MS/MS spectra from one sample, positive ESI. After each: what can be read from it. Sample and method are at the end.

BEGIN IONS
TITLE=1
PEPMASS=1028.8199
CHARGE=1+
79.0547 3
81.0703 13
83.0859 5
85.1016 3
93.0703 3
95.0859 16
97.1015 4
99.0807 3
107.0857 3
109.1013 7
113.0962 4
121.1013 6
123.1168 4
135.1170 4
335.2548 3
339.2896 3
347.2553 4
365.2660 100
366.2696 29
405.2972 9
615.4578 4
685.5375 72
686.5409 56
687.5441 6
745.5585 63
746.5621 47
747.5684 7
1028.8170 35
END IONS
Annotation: Fragments with one fitting formula: 109.1013 C8H13+, 95.0859 C7H11+, 81.0703 C6H9+. No confident formula. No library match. Observed at 7.8 min.

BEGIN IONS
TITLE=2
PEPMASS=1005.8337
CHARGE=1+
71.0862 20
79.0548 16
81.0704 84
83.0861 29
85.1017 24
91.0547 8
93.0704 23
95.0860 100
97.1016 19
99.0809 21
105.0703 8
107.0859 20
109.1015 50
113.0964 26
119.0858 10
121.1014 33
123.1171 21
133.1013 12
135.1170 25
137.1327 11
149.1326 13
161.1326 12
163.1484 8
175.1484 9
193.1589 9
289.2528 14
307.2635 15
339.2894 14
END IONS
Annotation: Fragments with one fitting formula: 163.1484 C12H19+, 161.1326 C12H17+, 149.1326 C11H17+, 137.1327 C10H17+, 119.0858 C9H11+, 113.0964 C7H13O+, 109.1015 C8H13+, 107.0859 C8H11+, 105.0703 C8H9+, 99.0809 C6H11O+, 97.1016 C7H13+, 95.0860 C7H11+, 93.0704 C7H9+, 91.0547 C7H7+, 85.1017 C6H13+, 83.0861 C6H11+, 81.0704 C6H9+, 79.0548 C6H7+, 71.0862 C5H11+. No confident formula. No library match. Observed at 7.8 min.

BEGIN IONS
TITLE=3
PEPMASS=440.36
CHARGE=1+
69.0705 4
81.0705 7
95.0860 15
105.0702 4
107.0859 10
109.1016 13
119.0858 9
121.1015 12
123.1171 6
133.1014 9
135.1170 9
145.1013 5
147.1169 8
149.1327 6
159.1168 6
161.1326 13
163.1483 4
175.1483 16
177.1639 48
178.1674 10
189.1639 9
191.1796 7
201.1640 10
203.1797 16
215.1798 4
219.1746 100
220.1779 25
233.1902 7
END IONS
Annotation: Tentative composition C30H47O2+. The selected precursor is its M+1 isotope peak. Observed at 7.8 min.

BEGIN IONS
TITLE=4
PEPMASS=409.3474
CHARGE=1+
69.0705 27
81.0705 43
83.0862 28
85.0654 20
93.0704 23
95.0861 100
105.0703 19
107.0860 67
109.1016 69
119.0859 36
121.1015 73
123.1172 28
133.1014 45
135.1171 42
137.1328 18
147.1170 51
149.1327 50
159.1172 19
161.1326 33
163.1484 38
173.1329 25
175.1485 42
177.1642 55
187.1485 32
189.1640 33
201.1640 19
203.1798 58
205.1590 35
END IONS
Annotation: Fragments with one fitting formula: 173.1329 C13H17+, 163.1484 C12H19+, 161.1326 C12H17+, 149.1327 C11H17+, 137.1328 C10H17+, 119.0859 C9H11+, 109.1016 C8H13+, 107.0860 C8H11+, 105.0703 C8H9+, 95.0861 C7H11+, 93.0704 C7H9+, 85.0654 C5H9O+, 83.0862 C6H11+, 81.0705 C6H9+, 69.0705 C5H9+. No confident formula. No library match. Observed at 7.8 min.

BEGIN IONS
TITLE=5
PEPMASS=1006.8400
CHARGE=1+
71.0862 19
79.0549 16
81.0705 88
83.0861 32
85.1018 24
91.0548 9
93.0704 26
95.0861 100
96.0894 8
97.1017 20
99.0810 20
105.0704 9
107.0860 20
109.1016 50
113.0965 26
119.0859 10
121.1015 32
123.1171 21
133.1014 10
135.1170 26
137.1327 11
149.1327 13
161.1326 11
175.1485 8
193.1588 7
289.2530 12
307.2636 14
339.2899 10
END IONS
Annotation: Fragments with one fitting formula: 161.1326 C12H17+, 149.1327 C11H17+, 137.1327 C10H17+, 119.0859 C9H11+, 113.0965 C7H13O+, 109.1016 C8H13+, 107.0860 C8H11+, 105.0704 C8H9+, 99.0810 C6H11O+, 97.1017 C7H13+, 95.0861 C7H11+, 93.0704 C7H9+, 91.0548 C7H7+, 85.1018 C6H13+, 83.0861 C6H11+, 81.0705 C6H9+, 79.0549 C6H7+, 71.0862 C5H11+. No confident formula. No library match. Observed at 7.8 min.

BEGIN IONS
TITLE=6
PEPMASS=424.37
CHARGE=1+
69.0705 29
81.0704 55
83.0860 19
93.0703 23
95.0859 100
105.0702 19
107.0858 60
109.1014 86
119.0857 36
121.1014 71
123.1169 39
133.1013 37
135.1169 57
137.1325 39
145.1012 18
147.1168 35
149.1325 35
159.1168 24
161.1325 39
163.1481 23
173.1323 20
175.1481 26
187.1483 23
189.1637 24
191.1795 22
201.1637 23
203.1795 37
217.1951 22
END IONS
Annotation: Fragments with one fitting formula: 173.1323 C13H17+, 163.1481 C12H19+, 161.1325 C12H17+, 149.1325 C11H17+, 137.1325 C10H17+, 119.0857 C9H11+, 109.1014 C8H13+, 107.0858 C8H11+, 105.0702 C8H9+, 95.0859 C7H11+, 93.0703 C7H9+, 83.0860 C6H11+, 81.0704 C6H9+, 69.0705 C5H9+. No confident formula. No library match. Observed at 7.8 min.

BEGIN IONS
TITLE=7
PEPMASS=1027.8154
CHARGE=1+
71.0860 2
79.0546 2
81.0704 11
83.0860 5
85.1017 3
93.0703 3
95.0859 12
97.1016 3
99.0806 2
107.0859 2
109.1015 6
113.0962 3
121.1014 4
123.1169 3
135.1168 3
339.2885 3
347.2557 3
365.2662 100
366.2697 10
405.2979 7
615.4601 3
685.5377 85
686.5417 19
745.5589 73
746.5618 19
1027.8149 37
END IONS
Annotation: Fragments with one fitting formula: 109.1015 C8H13+, 95.0859 C7H11+, 83.0860 C6H11+, 81.0704 C6H9+. No confident formula. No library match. Observed at 7.8 min.

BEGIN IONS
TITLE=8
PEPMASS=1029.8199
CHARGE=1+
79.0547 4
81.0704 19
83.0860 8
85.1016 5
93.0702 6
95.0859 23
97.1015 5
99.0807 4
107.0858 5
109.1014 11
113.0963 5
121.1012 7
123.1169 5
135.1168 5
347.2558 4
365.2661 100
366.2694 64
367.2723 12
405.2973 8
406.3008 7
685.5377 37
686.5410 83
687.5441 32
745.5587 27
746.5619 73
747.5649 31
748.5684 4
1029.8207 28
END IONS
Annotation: Fragments with one fitting formula: 109.1014 C8H13+, 107.0858 C8H11+, 97.1015 C7H13+, 95.0859 C7H11+, 93.0702 C7H9+, 83.0860 C6H11+, 81.0704 C6H9+. No confident formula. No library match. Observed at 7.8 min.

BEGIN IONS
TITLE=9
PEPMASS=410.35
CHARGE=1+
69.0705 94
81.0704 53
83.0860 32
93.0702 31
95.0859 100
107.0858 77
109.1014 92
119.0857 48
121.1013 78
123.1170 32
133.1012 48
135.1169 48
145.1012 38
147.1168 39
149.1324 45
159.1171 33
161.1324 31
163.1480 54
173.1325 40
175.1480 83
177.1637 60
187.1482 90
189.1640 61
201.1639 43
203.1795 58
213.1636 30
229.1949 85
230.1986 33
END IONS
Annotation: Composition C29H45O+; not identified further. The selected precursor is its M+1 isotope peak. Observed at 7.8 min.

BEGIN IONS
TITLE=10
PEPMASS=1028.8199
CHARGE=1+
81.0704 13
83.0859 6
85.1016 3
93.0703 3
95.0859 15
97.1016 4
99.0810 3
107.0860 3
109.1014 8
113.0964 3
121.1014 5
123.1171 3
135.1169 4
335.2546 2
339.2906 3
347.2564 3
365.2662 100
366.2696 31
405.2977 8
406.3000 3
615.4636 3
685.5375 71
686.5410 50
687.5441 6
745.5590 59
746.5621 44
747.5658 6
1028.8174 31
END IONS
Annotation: Fragments with one fitting formula: 109.1014 C8H13+, 95.0859 C7H11+, 83.0859 C6H11+, 81.0704 C6H9+. No confident formula. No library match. Observed at 7.9 min.

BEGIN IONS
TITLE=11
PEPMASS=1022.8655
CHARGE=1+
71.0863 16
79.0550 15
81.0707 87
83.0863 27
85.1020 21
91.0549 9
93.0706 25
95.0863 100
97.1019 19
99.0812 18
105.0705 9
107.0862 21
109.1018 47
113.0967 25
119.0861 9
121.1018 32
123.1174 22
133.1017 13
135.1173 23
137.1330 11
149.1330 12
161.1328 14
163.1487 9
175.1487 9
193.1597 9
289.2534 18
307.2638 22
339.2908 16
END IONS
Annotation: Fragments with one fitting formula: 163.1487 C12H19+, 161.1328 C12H17+, 149.1330 C11H17+, 137.1330 C10H17+, 119.0861 C9H11+, 113.0967 C7H13O+, 109.1018 C8H13+, 107.0862 C8H11+, 105.0705 C8H9+, 99.0812 C6H11O+, 97.1019 C7H13+, 95.0863 C7H11+, 93.0706 C7H9+, 91.0549 C7H7+, 85.1020 C6H13+, 83.0863 C6H11+, 81.0707 C6H9+, 79.0550 C6H7+, 71.0863 C5H11+. No confident formula. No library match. Observed at 7.9 min.

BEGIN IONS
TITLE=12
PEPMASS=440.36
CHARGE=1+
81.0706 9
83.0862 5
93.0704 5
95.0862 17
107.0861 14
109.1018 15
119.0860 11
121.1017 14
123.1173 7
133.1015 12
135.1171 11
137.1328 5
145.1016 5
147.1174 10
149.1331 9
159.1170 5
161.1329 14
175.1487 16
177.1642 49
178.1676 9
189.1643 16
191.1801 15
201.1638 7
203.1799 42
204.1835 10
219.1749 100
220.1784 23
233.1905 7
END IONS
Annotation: Tentative composition C30H47O2+. The selected precursor is its M+1 isotope peak. Observed at 7.9 min.

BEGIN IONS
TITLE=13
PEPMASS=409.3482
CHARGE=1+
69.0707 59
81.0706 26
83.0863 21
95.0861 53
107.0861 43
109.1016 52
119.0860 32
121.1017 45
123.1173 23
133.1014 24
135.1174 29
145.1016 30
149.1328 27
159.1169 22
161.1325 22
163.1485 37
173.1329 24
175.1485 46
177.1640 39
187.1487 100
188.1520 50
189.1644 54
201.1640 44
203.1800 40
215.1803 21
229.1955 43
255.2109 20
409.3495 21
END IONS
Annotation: Fragments with one fitting formula: 173.1329 C13H17+, 163.1485 C12H19+, 161.1325 C12H17+, 149.1328 C11H17+, 119.0860 C9H11+, 109.1016 C8H13+, 107.0861 C8H11+, 95.0861 C7H11+, 83.0863 C6H11+, 81.0706 C6H9+, 69.0707 C5H9+. No confident formula. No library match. Observed at 7.9 min.

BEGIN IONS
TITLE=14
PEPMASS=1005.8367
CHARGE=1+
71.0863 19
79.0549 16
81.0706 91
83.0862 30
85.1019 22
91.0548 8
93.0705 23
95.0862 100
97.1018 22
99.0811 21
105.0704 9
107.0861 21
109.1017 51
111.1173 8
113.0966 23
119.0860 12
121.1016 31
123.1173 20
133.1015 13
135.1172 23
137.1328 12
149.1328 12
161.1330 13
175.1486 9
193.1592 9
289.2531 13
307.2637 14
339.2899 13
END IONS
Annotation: Fragments with one fitting formula: 161.1330 C12H17+, 149.1328 C11H17+, 137.1328 C10H17+, 119.0860 C9H11+, 113.0966 C7H13O+, 111.1173 C8H15+, 109.1017 C8H13+, 107.0861 C8H11+, 105.0704 C8H9+, 99.0811 C6H11O+, 97.1018 C7H13+, 95.0862 C7H11+, 93.0705 C7H9+, 91.0548 C7H7+, 85.1019 C6H13+, 83.0862 C6H11+, 81.0706 C6H9+, 79.0549 C6H7+, 71.0863 C5H11+. No confident formula. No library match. Observed at 7.9 min.

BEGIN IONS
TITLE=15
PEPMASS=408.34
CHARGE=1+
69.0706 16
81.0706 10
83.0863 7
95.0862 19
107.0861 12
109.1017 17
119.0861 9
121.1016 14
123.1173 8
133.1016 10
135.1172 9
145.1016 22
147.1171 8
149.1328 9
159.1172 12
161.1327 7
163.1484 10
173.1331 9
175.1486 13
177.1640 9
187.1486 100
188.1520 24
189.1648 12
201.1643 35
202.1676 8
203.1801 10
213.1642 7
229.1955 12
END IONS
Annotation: Fragments with one fitting formula: 173.1331 C13H17+, 163.1484 C12H19+, 161.1327 C12H17+, 149.1328 C11H17+, 119.0861 C9H11+, 109.1017 C8H13+, 107.0861 C8H11+, 95.0862 C7H11+, 83.0863 C6H11+, 81.0706 C6H9+, 69.0706 C5H9+. No confident formula. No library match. Observed at 7.9 min.

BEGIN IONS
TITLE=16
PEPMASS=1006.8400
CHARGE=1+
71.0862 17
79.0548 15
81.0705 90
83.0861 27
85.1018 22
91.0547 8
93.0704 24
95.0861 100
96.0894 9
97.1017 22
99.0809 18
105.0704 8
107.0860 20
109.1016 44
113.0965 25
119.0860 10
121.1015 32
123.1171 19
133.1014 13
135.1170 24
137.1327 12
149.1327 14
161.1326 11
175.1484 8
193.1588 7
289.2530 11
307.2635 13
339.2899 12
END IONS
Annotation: Fragments with one fitting formula: 161.1326 C12H17+, 149.1327 C11H17+, 137.1327 C10H17+, 119.0860 C9H11+, 113.0965 C7H13O+, 109.1016 C8H13+, 107.0860 C8H11+, 105.0704 C8H9+, 99.0809 C6H11O+, 97.1017 C7H13+, 95.0861 C7H11+, 93.0704 C7H9+, 91.0547 C7H7+, 85.1018 C6H13+, 83.0861 C6H11+, 81.0705 C6H9+, 79.0548 C6H7+, 71.0862 C5H11+. No confident formula. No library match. Observed at 7.9 min.

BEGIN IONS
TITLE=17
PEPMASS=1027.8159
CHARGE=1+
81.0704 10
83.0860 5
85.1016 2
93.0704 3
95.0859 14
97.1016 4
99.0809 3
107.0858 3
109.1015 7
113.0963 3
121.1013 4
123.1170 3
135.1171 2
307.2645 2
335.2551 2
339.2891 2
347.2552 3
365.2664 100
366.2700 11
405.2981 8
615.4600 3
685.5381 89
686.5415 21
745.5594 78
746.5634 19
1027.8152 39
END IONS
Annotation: Fragments with one fitting formula: 109.1015 C8H13+, 95.0859 C7H11+, 81.0704 C6H9+. No confident formula. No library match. Observed at 7.9 min.

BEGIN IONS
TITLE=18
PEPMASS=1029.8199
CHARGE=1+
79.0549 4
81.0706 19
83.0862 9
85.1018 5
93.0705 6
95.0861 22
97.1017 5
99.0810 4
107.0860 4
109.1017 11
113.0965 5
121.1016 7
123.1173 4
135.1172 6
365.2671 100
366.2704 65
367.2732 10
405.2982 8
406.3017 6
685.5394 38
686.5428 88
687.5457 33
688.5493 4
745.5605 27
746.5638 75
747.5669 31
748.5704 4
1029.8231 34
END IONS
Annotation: Fragments with one fitting formula: 109.1017 C8H13+, 97.1017 C7H13+, 95.0861 C7H11+, 93.0705 C7H9+, 83.0862 C6H11+, 81.0706 C6H9+. No confident formula. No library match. Observed at 7.9 min.

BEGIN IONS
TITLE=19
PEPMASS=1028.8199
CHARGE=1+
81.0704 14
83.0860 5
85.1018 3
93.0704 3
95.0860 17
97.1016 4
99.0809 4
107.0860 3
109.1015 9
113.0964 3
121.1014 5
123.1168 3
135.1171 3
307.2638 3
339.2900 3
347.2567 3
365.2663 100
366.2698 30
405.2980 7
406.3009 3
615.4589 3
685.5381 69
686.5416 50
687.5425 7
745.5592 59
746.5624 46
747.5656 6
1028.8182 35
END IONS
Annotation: Fragments with one fitting formula: 109.1015 C8H13+, 95.0860 C7H11+, 83.0860 C6H11+, 81.0704 C6H9+. No confident formula. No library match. Observed at 7.9 min.

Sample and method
Organism or sample type: Euphorbiaceae
Acquired on: Q-Exactive Plus
Preparation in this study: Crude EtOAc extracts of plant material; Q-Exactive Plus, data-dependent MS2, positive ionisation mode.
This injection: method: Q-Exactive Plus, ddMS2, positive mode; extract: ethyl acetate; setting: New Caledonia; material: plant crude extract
Project: New Caledonian Euphorbiaceae part1
MassIVE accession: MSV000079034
